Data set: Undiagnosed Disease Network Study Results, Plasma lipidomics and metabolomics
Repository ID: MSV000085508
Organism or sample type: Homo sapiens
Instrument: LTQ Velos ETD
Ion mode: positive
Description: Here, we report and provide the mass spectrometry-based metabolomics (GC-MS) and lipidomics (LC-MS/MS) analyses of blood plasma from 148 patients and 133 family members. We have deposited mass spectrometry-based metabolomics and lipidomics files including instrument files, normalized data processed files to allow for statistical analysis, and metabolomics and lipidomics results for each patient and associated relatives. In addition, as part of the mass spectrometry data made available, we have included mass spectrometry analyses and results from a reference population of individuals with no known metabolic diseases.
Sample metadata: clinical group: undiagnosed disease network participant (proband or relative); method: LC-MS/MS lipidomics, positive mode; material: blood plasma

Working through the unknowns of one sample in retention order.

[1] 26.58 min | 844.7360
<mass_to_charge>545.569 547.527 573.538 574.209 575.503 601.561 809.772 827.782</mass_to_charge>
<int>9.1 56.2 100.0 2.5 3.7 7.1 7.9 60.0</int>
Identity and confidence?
Ion formula C53H98NO6+; adduct and structure open. This scan alone may not settle the call.

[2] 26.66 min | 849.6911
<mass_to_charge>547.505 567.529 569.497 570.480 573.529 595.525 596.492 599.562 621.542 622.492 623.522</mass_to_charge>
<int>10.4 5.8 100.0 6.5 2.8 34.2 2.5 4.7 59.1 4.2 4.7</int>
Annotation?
Ion formula C53H94NaO6+; adduct and structure open. This scan alone may not settle the call.
Fragment ions: 595.525 = C35H72NaO5+

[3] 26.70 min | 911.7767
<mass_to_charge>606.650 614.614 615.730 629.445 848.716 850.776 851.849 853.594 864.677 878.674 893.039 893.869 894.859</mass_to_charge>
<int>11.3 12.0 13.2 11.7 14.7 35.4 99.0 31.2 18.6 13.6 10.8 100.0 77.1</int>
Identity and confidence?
Tentative composition C57H103N2O6+. Another ion of the same compound would help confirm this.

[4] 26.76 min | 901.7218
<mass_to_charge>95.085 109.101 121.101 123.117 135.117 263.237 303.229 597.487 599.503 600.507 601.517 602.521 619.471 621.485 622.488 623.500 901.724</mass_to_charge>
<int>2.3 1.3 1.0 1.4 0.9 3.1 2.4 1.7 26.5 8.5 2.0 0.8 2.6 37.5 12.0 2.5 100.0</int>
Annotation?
Tentative composition C57H98NaO6+.
Fragment ions: 901.724 = C57H98NaO6+ precursor | 599.503 = C39H67O4+ | 597.487 = C39H65O4+ | 303.229 = C18H32NaO2+ | 263.237 = C18H31O+ | 95.085 = C7H11+

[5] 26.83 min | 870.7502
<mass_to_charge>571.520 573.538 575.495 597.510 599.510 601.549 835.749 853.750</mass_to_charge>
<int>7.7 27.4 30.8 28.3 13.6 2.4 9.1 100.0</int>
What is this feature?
Tentative composition C55H100NO6+.
Fragment ions: 853.750 = C55H99NO5+• | 597.510 = C39H67NO3+•

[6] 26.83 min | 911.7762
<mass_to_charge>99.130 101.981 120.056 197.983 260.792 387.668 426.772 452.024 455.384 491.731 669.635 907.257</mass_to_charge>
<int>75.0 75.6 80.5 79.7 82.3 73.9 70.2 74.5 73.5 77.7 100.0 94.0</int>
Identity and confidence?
Tentative composition C57H103N2O6+. Another ion of the same compound would help confirm this.

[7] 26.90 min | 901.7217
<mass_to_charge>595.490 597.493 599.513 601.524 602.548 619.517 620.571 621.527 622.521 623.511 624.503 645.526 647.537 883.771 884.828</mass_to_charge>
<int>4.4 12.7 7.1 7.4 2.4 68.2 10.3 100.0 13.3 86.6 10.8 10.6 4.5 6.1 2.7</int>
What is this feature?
Ion formula C57H98NaO6+; adduct and structure open. This scan alone may not settle the call.

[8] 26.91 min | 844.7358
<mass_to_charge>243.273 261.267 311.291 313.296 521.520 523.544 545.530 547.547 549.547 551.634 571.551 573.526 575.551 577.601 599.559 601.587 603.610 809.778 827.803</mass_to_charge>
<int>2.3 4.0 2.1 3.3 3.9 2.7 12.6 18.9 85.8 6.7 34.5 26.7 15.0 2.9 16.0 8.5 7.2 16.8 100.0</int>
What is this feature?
Ion formula C53H98NO6+; adduct and structure open. This scan alone may not settle the call.

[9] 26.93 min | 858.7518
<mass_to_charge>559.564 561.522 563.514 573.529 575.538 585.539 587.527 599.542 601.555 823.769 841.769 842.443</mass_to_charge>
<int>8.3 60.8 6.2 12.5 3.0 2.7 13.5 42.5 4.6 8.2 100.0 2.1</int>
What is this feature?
Tentative composition C54H100NO6+.

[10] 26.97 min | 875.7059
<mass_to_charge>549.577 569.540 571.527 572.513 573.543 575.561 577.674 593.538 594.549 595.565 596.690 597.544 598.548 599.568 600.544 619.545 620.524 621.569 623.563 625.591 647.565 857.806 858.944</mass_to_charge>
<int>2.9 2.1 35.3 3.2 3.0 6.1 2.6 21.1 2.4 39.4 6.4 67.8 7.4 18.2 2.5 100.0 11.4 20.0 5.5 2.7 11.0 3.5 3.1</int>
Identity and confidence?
Ion C55H96NaO6+, likely [M+Na]+ of C55H96O6; structure open. This scan alone may not settle the call.
Fragment ions: 619.545 = C43H71O2+ | 597.544 = C37H73O5+ | 595.565 = C38H75O4+ | 571.527 = C35H71O5+

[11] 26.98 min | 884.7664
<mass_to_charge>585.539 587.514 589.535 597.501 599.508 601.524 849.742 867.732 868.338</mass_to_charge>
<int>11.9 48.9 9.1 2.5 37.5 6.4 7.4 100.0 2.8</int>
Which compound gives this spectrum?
Ion formula C56H102NO6+; adduct and structure open.

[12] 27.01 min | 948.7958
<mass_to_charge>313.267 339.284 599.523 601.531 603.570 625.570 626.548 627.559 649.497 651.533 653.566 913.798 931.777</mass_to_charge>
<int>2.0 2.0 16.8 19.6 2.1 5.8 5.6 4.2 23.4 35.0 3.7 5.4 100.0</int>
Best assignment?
Tentative composition C61H106NO6+.

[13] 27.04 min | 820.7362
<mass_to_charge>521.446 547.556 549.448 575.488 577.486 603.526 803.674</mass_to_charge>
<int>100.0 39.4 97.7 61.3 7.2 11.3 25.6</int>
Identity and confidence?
Tentative composition C51H98NO6+. This scan alone may not settle the call.

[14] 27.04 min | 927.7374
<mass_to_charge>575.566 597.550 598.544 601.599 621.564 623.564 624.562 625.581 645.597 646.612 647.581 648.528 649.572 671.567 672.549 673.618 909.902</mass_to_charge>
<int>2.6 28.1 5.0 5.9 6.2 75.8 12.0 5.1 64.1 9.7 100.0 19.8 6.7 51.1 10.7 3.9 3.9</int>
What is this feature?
Ion formula C59H100NaO6+; adduct and structure open. This scan alone may not settle the call.

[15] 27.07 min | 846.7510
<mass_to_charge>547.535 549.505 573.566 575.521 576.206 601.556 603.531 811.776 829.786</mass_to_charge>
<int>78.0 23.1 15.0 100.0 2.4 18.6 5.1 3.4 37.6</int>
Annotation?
Ion formula C53H100NO6+; adduct and structure open. This scan alone may not settle the call.

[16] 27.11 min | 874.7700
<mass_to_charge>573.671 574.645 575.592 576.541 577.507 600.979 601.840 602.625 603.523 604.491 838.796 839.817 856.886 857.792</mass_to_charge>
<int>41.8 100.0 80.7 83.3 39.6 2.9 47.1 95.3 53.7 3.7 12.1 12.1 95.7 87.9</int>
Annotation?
Tentative composition C55H102NO6+. What was isolated is the M+2 isotope of that ion.
